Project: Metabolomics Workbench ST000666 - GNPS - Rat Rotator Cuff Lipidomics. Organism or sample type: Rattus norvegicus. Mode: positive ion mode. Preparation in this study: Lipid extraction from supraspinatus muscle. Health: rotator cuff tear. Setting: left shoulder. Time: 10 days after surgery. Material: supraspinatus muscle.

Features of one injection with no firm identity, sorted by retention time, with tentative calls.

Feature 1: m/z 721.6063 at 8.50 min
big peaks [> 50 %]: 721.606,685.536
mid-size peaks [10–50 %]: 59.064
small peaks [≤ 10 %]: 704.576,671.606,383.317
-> Tentative composition C43H81N2O6+. Another ion of the same compound would help confirm this. Some main peaks are unassigned, so the spectrum may be mixed.

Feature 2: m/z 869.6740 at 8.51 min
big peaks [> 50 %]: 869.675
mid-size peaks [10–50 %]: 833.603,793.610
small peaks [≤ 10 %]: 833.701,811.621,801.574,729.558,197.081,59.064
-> Tentative composition C49H94N2O8P+. A better scan would help confirm this.

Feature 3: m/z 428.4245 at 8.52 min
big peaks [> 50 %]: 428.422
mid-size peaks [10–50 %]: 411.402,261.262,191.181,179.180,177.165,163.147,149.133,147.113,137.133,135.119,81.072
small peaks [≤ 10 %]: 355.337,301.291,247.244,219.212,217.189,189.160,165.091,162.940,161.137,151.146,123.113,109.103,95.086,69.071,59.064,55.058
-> Candidate ion formulas, none certain: C30H54N+ 0.53. Under C30H54N+: assigned ions: 355.337 C26H43+, 179.180 C13H23+, 163.147 C12H19+, 149.133 C11H17+, 137.133 C10H17+, 95.086 C7H11+, 69.071 C5H9+. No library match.

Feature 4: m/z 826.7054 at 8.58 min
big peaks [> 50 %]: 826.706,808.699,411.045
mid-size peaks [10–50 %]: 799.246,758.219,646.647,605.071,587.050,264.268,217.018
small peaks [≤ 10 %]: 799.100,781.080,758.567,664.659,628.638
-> Precursor loses H2O to 808.699, C6H12O6 to 646.647. Formula: undetermined. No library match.

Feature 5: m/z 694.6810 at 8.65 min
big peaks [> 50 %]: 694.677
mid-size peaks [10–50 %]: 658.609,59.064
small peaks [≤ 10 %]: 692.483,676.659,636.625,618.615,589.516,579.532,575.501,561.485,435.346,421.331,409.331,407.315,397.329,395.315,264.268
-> Reads as inorganic or metal-containing ion. (p = 0.80)

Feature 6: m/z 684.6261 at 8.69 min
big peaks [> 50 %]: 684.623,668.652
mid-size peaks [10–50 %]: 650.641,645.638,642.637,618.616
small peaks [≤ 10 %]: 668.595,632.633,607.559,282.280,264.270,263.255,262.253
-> Reads as inorganic or metal-containing ion. (p = 0.80)

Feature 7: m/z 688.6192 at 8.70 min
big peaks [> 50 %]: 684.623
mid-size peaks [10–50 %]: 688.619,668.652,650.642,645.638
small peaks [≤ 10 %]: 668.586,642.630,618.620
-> Reads as inorganic or metal-containing ion. (p = 0.65)

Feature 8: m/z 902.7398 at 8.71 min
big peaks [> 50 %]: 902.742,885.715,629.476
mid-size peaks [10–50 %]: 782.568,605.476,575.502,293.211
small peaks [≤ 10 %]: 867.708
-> Tentative composition C55H100NO8+.
Peaks: 293.211 C18H29O3+ | 575.502 C37H67O4+ | 605.476 C37H65O6+ | 629.476 C39H65O6+ | 867.708 C55H95O7+ (H2O + NH3 lost) | 885.715 C55H97O8+ (NH3 lost) | 902.742 C55H100NO8+ precursor

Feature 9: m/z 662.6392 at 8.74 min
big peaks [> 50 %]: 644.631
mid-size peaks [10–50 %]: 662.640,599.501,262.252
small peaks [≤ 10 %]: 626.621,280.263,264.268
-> Tentative composition C43H84NO3+. A better scan would help confirm this.

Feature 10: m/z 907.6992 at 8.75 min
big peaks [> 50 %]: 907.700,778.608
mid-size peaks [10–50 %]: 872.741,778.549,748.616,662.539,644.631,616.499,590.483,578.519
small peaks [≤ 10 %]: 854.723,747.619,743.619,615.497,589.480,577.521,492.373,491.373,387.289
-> The ion is C55H96NaO8+. Another ion of the same compound would help confirm this.

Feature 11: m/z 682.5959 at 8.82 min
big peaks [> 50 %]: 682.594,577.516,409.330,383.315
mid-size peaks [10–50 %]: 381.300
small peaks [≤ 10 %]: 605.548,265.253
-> The ion is C41H80NO6+. Likely class: Glycerolipids. (p = 1.00).
Peaks: 265.253 C18H33O+ | 381.300 C23H41O4+ | 383.315 C23H43O4+ | 409.330 C25H45O4+ | 605.548 C39H73O4+ (C2H7NO2 lost) | 682.594 C41H80NO6+ precursor

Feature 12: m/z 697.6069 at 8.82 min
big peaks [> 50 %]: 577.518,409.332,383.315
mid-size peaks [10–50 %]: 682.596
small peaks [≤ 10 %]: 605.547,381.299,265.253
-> Tentative composition C41H81N2O6+. Another ion of the same compound would help confirm this. (p = 0.66).
Peaks: 265.253 C18H33O+ | 381.299 C23H41O4+ | 383.315 C23H43O4+ | 409.332 C25H45O4+ | 605.547 C34H73N2O6+ (C7H8 lost)

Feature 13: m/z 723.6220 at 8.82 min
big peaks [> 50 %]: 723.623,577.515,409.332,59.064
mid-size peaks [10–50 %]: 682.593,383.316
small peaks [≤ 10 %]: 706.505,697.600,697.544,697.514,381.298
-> Tentative composition C43H83N2O6+. Another ion of the same compound would help confirm this. (p = 0.73).
Peaks: 381.298 C18H41N2O6+ | 383.316 C23H43O4+ | 409.332 C25H45O4+ | 577.515 C32H69N2O6+ (C11H14 lost) | 723.623 C43H83N2O6+ precursor

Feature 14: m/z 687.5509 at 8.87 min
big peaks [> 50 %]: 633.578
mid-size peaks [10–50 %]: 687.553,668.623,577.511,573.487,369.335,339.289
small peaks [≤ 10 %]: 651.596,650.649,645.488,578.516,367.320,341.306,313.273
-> The ion is C41H76NaO6+. A better scan would help confirm this. Some main peaks are unassigned, so the spectrum may be mixed.

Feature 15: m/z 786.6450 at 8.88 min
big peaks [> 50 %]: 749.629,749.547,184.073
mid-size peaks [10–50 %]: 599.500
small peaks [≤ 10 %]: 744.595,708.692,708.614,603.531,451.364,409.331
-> Tentative composition C44H89N3O6P+.

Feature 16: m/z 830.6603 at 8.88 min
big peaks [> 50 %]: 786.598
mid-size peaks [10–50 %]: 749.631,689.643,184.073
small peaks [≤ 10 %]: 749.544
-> Tentative composition C47H93NO8P+. Likely class: Glycerophospholipids. (p = 0.86).
Peaks: 184.073 C5H15NO4P+ | 689.643 C45H85O4+ (C2H8NO4P lost) | 786.598 C44H85NO8P+ (C3H8 lost)

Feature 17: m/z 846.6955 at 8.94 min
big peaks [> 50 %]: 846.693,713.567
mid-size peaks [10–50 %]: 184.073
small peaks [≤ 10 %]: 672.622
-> Tentative composition C48H97NO8P+. A better scan would help confirm this.

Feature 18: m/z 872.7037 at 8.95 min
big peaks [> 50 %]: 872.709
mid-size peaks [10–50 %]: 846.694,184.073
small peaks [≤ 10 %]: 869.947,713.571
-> A weak lead: PC 42:1, C50H98NO8P, [M+H]+. A better scan would help confirm this. (p = 0.62).
Peaks: 184.073 C5H15NO4P+ | 846.694 C48H97NO8P+ (C2H2 lost) | 872.709 C50H99NO8P+ precursor

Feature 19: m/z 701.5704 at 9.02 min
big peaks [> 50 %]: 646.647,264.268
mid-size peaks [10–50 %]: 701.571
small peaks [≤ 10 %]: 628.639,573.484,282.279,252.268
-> Tentative composition C42H78NaO6+. Another ion of the same compound would help confirm this. Some main peaks are unassigned, so the spectrum may be mixed.
